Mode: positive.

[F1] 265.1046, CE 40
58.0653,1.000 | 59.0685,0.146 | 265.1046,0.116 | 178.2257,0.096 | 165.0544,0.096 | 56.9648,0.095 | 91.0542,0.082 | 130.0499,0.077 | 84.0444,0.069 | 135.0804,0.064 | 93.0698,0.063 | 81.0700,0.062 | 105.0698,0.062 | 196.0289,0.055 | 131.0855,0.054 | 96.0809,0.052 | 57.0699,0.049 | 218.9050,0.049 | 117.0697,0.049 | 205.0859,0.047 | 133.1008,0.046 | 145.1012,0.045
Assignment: Small ions: 135.0804 C9H11O+, 130.0499 C5H8NO3+, 105.0698 C8H9+, 96.0809 C6H10N+, 93.0698 C7H9+, 91.0542 C7H7+, 84.0444 C4H6NO+, 81.0700 C6H9+, 58.0653 C3H8N+.

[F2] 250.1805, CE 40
58.0654,1.000 C3H8N+ | 56.9650,0.118 | 226.9279,0.099 | 84.9599,0.074 | 198.9331,0.048 | 199.0645,0.041 | 121.0649,0.034 | 153.0227,0.030 | 208.9557,0.029 | 227.9261,0.029 | 159.0327,0.029 | 201.0821,0.028 | 110.8599,0.028 | 204.1020,0.028 | 91.0542,0.027 | 199.9313,0.027 | 158.0128,0.027 | 63.9654,0.027 | 102.9710,0.027 | 171.0335,0.025 | 135.1692,0.024 | 174.0744,0.024
Assignment: Tentatively N,O-Desmethyltramadol, CN(C)CC1CCCCC1(O)c1cccc(O)c1 (C15H23NO2, [M+H]+). This scan alone may not settle the call. (p = 0.54).
Chance of each structure for C15H23NO2 [M+H]+: N,O-Desmethyltramadol, CN(C)CC1CCCCC1(O)c1cccc(O)c1 (54%) | COc1cccc(C2(O)CCCC2CN(C)C)c1 (3%) | other (43%)

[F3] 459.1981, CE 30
159.1170,1.000 C12H15+ | 363.1441,0.262 C19H23O7+ loss of CH8N2O3 | 61.0398,0.174 | 199.1119,0.071 C14H15O+ | 261.0417,0.067 | 299.1273,0.065 C18H19O4+ | 271.1333,0.060 C17H19O3+ | 281.1176,0.056 C18H17O3+ | 227.1067,0.053 C15H15O2+ | 233.0758,0.046 | 201.1275,0.045 C14H17O+ | 289.0955,0.043 | 271.0857,0.035 | 457.1335,0.033 | 205.1227,0.031 | 253.1227,0.029 | 229.0748,0.027 | 119.0858,0.023 | 265.1230,0.023 | 317.1394,0.023 | 141.0184,0.020 | 243.0319,0.019
Assignment: Ion formula probably C20H31N2O10+. (p = 0.72).

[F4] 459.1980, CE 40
159.1170,1.000 C12H15+ | 61.0398,0.159 | 141.0185,0.053 C6H5O4+ | 199.1119,0.049 C14H15O+ | 119.0858,0.044 C9H11+ | 271.1334,0.025 | 171.1170,0.024 | 281.1175,0.021 | 227.1070,0.021 | 299.1285,0.020 | 201.1277,0.017 | 253.1228,0.017 | 85.0286,0.015 | 205.1226,0.013 | 117.0700,0.012
Assignment: Ion formula probably C20H31N2O10+. This scan alone may not settle the call. (p = 0.70).

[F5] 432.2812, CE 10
415.2543,1.000 C18H39O10+ loss of NH3 | 432.2813,0.743 C18H42NO10+ precursor | 257.0814,0.324 | 133.0859,0.054 C6H13O3+ from *CCOCCOCCO | 177.1120,0.038 | 372.0486,0.030 | 79.0169,0.028 | 355.2356,0.025 | 333.3419,0.024 | 60.9253,0.024 | 404.1294,0.022 | 418.0676,0.022 | 388.3711,0.021 | 208.0336,0.016 | 221.1368,0.014
Assignment: [M+NH4]+ of C18H38O10, probably Nonaethylene glycol, OCCOCCOCCOCCOCCOCCOCCOCCOCCO. Class: Organooxygen compounds. This scan alone may not settle the call. (p = 0.71).
Chance of each structure for C18H38O10 [M+NH4]+: Nonaethylene glycol, OCCOCCOCCOCCOCCOCCOCCOCCOCCO (71%) | other (29%)

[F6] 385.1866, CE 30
133.1015,1.000 C10H13+ | 137.0965,0.439 C9H13O+ | 191.1436,0.322 C13H19O+ | 209.1154,0.300 | 149.1328,0.117 C11H17+ | 107.0858,0.082 C8H11+ | 173.1331,0.075 C13H17+ | 135.0809,0.056 C9H11O+ | 214.9186,0.054 | 232.9286,0.052 | 178.2267,0.052 | 245.1076,0.049 | 109.0651,0.044 C7H9O+ | 109.1014,0.043 C8H13+ | 131.0856,0.038 | 121.1014,0.037 | 245.0699,0.035 | 225.0435,0.035 | 81.0700,0.033 | 105.0700,0.033 | 106.1272,0.031 | 175.1741,0.031
Assignment: Ion C19H29O8+, likely [M+H]+ of C19H28O8; structure open. Class: Fatty Acyls. (p = 0.90).
Chance of each structure for C19H28O8 [M+H]+: CC1=CC(=O)CC(C)(C)C1C=CC(C)OC1OC(C(=O)O)C(O)C(O)C1O (in silico) (13%) | other (87%)

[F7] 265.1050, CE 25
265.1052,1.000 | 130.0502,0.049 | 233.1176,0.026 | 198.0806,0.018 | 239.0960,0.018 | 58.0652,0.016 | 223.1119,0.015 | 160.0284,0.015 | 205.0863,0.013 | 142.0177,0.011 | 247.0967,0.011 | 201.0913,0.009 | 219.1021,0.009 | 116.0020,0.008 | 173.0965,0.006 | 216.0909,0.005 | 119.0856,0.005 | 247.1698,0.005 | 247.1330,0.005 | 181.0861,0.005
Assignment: Small ions: 130.0502 C5H8NO3+, 119.0856 C9H11+, 58.0652 C3H8N+.

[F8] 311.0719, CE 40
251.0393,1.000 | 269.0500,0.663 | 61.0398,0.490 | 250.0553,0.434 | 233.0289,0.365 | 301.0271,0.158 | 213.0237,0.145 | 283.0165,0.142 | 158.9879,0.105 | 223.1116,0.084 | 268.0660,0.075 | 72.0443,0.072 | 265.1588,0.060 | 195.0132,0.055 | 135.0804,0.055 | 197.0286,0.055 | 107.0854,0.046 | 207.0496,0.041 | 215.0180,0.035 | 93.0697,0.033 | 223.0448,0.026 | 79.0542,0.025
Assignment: Small ions: 72.0443 C3H6NO+.

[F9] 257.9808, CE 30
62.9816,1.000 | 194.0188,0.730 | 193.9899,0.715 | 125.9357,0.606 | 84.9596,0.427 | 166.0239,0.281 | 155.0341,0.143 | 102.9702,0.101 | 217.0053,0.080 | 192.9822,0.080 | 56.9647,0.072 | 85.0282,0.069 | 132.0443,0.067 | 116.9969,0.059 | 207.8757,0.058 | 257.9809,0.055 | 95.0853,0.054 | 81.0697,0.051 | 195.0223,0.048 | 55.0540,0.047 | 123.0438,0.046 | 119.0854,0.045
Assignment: Unknown.

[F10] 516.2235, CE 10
516.2232,1.000 C27H34NO9+ precursor | 340.1909,0.057 C21H26NO3+ | 296.0702,0.029 | 456.0834,0.026
Assignment: Ion formula probably C27H34NO9+. This scan alone may not settle the call. (p = 0.81).

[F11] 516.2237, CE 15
516.2234,1.000 C27H34NO9+ precursor | 340.1910,0.224 C21H26NO3+ | 296.0699,0.018 | 456.0829,0.009
Assignment: Ion formula probably C27H34NO9+. This scan alone may not settle the call. (p = 0.81).

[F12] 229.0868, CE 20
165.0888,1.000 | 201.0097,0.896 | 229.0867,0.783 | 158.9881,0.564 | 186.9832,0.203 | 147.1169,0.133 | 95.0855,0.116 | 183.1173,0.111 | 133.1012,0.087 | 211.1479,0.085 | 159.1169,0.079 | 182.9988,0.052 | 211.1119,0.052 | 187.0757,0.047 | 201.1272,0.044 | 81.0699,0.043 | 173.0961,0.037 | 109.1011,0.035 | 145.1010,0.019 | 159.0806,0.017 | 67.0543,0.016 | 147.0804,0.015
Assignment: Not annotated.

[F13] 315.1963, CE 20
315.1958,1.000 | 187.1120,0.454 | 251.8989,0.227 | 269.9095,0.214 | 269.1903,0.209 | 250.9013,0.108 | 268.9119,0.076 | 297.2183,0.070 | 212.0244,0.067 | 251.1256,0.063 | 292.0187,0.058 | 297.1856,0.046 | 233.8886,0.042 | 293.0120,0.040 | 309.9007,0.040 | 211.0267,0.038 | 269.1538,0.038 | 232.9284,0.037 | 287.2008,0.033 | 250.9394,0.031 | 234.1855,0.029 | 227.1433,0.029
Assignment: [M+H]+ of C20H26O3; a weak lead is CC(C)c1ccc2c(c1)C(=O)CC1C(C)(C(=O)O)CCCC21C or something close to it.

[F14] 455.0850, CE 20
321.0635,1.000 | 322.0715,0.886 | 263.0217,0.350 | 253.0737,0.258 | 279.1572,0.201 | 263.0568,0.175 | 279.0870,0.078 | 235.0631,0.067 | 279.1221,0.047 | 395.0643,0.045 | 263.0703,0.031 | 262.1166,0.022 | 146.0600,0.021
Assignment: Unassigned.

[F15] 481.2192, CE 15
305.1865,1.000 C17H25N2O3+ | 481.2191,0.426 C23H33N2O9+ precursor | 180.1021,0.068 C10H14NO2+ | 356.1350,0.039 | 305.1016,0.035 | 166.0863,0.019 | 305.0715,0.015
Assignment: Ion formula probably C23H33N2O9+. (p = 0.69).

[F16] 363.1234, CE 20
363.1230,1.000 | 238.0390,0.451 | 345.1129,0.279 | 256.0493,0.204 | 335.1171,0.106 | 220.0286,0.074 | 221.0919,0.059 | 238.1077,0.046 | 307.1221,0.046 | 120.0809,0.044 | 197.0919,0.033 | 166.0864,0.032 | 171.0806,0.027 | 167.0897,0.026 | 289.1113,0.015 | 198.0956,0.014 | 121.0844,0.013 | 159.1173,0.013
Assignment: Ranked ion formulas (unconfirmed): C14H25N2O5P2+, score 0.09. Precursor loses H2O to 345.1129. Small ions: 120.0809 C8H10N+.

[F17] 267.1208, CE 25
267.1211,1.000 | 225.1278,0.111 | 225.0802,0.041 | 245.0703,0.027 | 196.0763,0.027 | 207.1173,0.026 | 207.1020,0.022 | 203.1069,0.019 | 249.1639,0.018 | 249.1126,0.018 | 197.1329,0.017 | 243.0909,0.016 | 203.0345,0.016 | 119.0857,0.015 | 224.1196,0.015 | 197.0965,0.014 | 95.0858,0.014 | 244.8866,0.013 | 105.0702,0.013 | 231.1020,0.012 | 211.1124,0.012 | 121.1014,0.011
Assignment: Ion formula probably C12H20NaO5+. This spectrum alone may not be enough to confirm it.

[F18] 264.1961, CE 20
58.0653,1.000 C3H8N+ | 264.1956,0.157 C16H26NO2+ precursor | 208.0293,0.086 | 195.0214,0.069 | 241.0371,0.050 | 196.0290,0.047 | 241.0535,0.037 | 241.0748,0.034 | 236.0240,0.027 | 246.0300,0.027 | 236.1152,0.021 | 246.1127,0.015 | 194.0136,0.012 | 259.0462,0.011
Assignment: Ion C16H26NO2+, likely [M+H]+ of C16H25NO2; structure open. This scan alone may not settle the call. (p = 0.78).

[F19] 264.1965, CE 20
58.0654,1.000 C3H8N+ | 264.1961,0.194 C16H26NO2+ precursor | 241.0375,0.153 | 246.1211,0.062 | 259.8869,0.034 | 259.0482,0.032 | 241.0757,0.030 | 240.8798,0.029 | 218.1265,0.028 | 225.0059,0.027 | 241.8774,0.026 | 258.8895,0.022
Assignment: Ion C16H26NO2+, likely [M+H]+ of C16H25NO2; structure open. This scan alone may not settle the call. (p = 0.78).

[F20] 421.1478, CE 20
421.1477,1.000 C19H26NaO9+ precursor | 245.1155,0.238 C13H18NaO3+ | 403.1377,0.096 C19H24NaO8+ loss of H2O | 233.0698,0.054 | 341.1369,0.027 C18H22NaO5+ loss of CH4O4 | 245.0801,0.022 | 291.0272,0.022 | 149.0237,0.020 C8H5O3+ | 323.1267,0.019 | 377.1456,0.017 | 71.0858,0.016 C5H11+ | 150.0271,0.016 | 374.9463,0.015 | 178.2284,0.012
Assignment: Ion formula probably C19H26NaO9+. (p = 0.55).

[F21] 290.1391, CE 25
168.1021,1.000 C9H14NO2+ | 290.1388,0.582 C16H20NO4+ precursor | 267.0590,0.158 | 272.1287,0.066 C16H18NO3+ loss of H2O | 105.0336,0.061 C7H5O+ | 204.8730,0.049 | 220.9056,0.046 | 248.9004,0.045 | 150.0915,0.035 | 267.0901,0.034 | 192.9107,0.030 | 265.0433,0.030 | 211.8818,0.029 | 82.0652,0.026 | 267.8711,0.024 | 178.2253,0.013
Assignment: [M+H]+ of C16H19NO4; a weak lead is Benzoylecgonine, CN1C2CCC1C(C(=O)O)C(OC(=O)c1ccccc1)C2 or something close to it. Class: Benzene and substituted derivatives. (p = 0.61).
Chance of each structure for C16H19NO4 [M+H]+: Benzoylecgonine, CN1C2CCC1C(C(=O)O)C(OC(=O)c1ccccc1)C2 (45%) | CN1C2CCC1CC(OC(=O)c1ccccc1)(C(=O)O)C2 (5%) | Norcocaine, COC(=O)C1C2CCC(CC1OC(=O)c1ccccc1)N2 (4%) | other (46%)

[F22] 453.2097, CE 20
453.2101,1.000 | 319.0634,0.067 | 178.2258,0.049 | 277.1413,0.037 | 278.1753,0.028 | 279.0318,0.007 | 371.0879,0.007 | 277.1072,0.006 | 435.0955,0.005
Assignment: Ion formula probably C18H38KO10+. This ion alone may not settle the call.

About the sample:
Source given for the study: Homo sapiens
Title: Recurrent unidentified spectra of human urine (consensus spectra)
